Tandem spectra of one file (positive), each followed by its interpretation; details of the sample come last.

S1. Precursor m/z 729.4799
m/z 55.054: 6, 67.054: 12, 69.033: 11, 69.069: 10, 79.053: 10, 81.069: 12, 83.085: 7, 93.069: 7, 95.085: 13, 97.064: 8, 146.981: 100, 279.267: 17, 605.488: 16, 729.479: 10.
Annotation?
Best ion formula, uncertain: C41H71NaO7P+. Another ion of the same compound would help confirm this. (p = 0.85). Elutes at 13.8 min.
Peak formulas, by exact mass: m/z 55.054 C4H7+ | m/z 67.054 C5H7+ | m/z 69.033 C4H5O+ | m/z 69.069 C5H9+ | m/z 79.053 C6H7+ | m/z 81.069 C6H9+ | m/z 83.085 C6H11+ | m/z 93.069 C7H9+ | m/z 95.085 C7H11+ | m/z 97.064 C6H9O+ | m/z 146.981 C2H5NaO4P+ | m/z 279.267 C19H35O+ | m/z 605.488 C39H66NaO3+ | m/z 729.479 precursor

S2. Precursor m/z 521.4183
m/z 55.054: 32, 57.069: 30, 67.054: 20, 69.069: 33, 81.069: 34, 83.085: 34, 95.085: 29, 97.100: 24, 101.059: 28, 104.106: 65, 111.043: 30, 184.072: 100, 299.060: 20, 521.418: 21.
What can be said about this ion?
Low-mass fragments fit 111.043 C6H7O2+, 104.106 C5H14NO+, 101.059 C5H9O2+, 97.100 C7H13+, 95.085 C7H11+, 83.085 C6H11+, 81.069 C6H9+, 69.069 C5H9+, 67.054 C5H7+, 57.069 C4H9+, 55.054 C4H7+. Elutes at 13.7 min.

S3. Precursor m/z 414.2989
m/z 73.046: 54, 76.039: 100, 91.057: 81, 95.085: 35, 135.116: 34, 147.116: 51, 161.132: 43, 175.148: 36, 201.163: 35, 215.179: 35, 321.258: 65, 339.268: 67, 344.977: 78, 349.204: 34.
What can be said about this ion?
[M+H-2H2O]+ of C26H43NO5; probably Glycohyodeoxycholic acid, CC(CCC(=O)NCC(=O)O)C1CCC2C3CC(O)C4CC(O)CCC4(C)C3CCC12C or a near isomer. (p = 0.75). Elutes at 13.8 min.
Peak formulas, by exact mass: m/z 76.039 C2H6NO2+ | m/z 95.085 C7H11+ | m/z 135.116 C10H15+ | m/z 147.116 C11H15+ | m/z 161.132 C12H17+

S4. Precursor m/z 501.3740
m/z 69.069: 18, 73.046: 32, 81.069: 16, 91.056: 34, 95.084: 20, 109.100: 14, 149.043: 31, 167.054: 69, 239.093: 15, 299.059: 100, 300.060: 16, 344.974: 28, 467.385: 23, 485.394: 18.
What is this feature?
Likely siloxane background ion. A better scan would help confirm this. (p = 0.93). Elutes at 13.8 min.

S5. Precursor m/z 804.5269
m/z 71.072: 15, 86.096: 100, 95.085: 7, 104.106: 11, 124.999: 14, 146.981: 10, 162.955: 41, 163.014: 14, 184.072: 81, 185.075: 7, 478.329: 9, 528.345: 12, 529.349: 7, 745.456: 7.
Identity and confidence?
Likely the lipid PC O-36:5 (C44H80NO7P, [M+K]+). Another ion of the same compound would help confirm this. (p = 0.81). Elutes at 13.8 min.
Peak formulas, by exact mass: m/z 86.096 C5H12N+ | m/z 95.085 C7H11+ | m/z 104.106 C5H14NO+ | m/z 162.955 C2H5KO4P+

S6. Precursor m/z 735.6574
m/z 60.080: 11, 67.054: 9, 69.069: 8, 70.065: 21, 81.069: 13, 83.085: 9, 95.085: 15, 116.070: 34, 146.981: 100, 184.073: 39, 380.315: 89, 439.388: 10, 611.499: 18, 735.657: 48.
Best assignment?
Low-mass fragments fit 116.070 C5H10NO2+, 95.085 C7H11+, 83.085 C6H11+, 81.069 C6H9+, 70.065 C4H8N+, 69.069 C5H9+, 67.054 C5H7+, 60.080 C3H10N+. Elutes at 13.8 min.

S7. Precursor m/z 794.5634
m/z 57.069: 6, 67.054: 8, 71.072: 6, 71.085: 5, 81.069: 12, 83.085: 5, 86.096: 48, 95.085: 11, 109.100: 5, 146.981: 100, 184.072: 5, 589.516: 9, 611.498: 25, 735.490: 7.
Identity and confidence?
C43H82NNaO8P+; most likely C43H82NO8P as [M+Na]+. No structure assigned. (p = 0.81). Elutes at 13.8 min.
Peak formulas, by exact mass: m/z 57.069 C4H9+ | m/z 67.054 C5H7+ | m/z 71.085 C5H11+ | m/z 81.069 C6H9+ | m/z 83.085 C6H11+ | m/z 86.096 C5H12N+ | m/z 95.085 C7H11+ | m/z 109.100 C8H13+ | m/z 146.981 C2H5NaO4P+ | m/z 589.516 C38H69O4+ | m/z 735.490 C40H73NaO8P+

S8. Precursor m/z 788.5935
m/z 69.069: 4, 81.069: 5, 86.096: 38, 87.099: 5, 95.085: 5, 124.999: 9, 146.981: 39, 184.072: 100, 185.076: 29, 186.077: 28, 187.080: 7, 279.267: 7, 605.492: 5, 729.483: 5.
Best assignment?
Low-mass fragments fit 95.085 C7H11+, 86.096 C5H12N+, 81.069 C6H9+. Elutes at 13.8 min.

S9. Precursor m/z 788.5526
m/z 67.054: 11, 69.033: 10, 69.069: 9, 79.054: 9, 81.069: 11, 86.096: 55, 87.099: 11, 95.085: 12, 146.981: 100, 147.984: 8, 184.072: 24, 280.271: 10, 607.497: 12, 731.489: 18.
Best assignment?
Tentatively the lipid PC O-36:5 (C44H80NO7P, [M+Na]+). (p = 0.55). Elutes at 13.8 min.
Peak formulas, by exact mass: m/z 67.054 C5H7+ | m/z 69.033 C4H5O+ | m/z 69.069 C5H9+ | m/z 79.054 C6H7+ | m/z 81.069 C6H9+ | m/z 86.096 C5H12N+ | m/z 95.085 C7H11+ | m/z 146.981 C2H5NaO4P+

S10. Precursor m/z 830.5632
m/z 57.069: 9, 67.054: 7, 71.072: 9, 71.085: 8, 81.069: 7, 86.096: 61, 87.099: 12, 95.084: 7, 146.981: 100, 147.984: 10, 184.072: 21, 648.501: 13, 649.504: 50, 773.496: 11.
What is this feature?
Best ion formula, uncertain: C46H82NNaO8P+. (p = 0.69). Elutes at 13.8 min.
Peak formulas, by exact mass: m/z 57.069 C4H9+ | m/z 67.054 C5H7+ | m/z 71.085 C5H11+ | m/z 81.069 C6H9+ | m/z 86.096 C5H12N+ | m/z 95.084 C7H11+ | m/z 146.981 C2H5NaO4P+

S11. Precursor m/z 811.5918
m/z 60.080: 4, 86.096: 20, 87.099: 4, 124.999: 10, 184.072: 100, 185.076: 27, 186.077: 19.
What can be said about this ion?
Best ion formula, uncertain: C45H84N2O8P+. Another ion of the same compound would help confirm this. (p = 0.52). Elutes at 13.8 min.
Peak formulas, by exact mass: m/z 86.096 C5H12N+ | m/z 124.999 C2H6O4P+ | m/z 184.072 C5H15NO4P+

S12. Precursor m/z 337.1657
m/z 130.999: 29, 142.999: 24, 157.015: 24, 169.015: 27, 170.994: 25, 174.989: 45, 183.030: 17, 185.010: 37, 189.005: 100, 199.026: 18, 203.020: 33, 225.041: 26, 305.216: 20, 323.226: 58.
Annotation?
Likely metal adduct ion. (p = 0.88). Elutes at 13.8 min.

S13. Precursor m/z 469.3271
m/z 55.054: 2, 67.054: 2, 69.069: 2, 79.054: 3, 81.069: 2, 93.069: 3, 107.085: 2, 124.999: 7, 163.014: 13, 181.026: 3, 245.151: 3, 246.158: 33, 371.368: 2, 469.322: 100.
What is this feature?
Low-mass fragments fit 107.085 C8H11+, 93.069 C7H9+, 81.069 C6H9+, 79.054 C6H7+, 69.069 C5H9+, 67.054 C5H7+, 55.054 C4H7+. Ranked ion formulas (unconfirmed): C28H46NaO4+ (71% of fragment height). Elutes at 13.8 min.

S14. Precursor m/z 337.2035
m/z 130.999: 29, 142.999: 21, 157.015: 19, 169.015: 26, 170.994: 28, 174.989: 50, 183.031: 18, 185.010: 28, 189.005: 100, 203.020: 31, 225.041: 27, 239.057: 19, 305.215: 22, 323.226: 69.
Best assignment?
Probably not a sample metabolite as such: calcium adduct ion, CaC15H36NO2Cl+. (p = 0.57). Elutes at 13.8 min.

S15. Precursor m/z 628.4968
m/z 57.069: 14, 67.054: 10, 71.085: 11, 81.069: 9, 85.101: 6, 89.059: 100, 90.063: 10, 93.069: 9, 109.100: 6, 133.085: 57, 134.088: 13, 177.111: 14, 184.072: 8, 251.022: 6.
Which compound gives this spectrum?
[M+NH4]+ of C32H66O10; a weak lead is CCCCCCCCCCCCCCOCCOCCOCCOCCOCCOCCOCCOCCOCCO or something close to it. (p = 0.59). Elutes at 13.8 min.
Chance of each structure for C32H66O10 [M+NH4]+: 0.59 CCCCCCCCCCCCCCOCCOCCOCCOCCOCCOCCOCCOCCOCCO | 0.41 something else
Peak formulas, by exact mass: m/z 57.069 C4H9+ | m/z 67.054 C5H7+ | m/z 71.085 C5H11+ | m/z 81.069 C6H9+ | m/z 85.101 C6H13+ | m/z 89.059 C4H9O2+ | m/z 93.069 C7H9+ | m/z 109.100 C8H13+ | m/z 133.085 C6H13O3+ | m/z 177.111 C8H17O4+

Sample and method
Sample origin: Homo sapiens
Instrument: Orbitrap Fusion Lumos
Material: plasma (NIST RM 8231 suite)
Extract: cold ethanol protein precipitation
Group: suite 1 material A
Method: C18 HSS T3, positive mode
Study: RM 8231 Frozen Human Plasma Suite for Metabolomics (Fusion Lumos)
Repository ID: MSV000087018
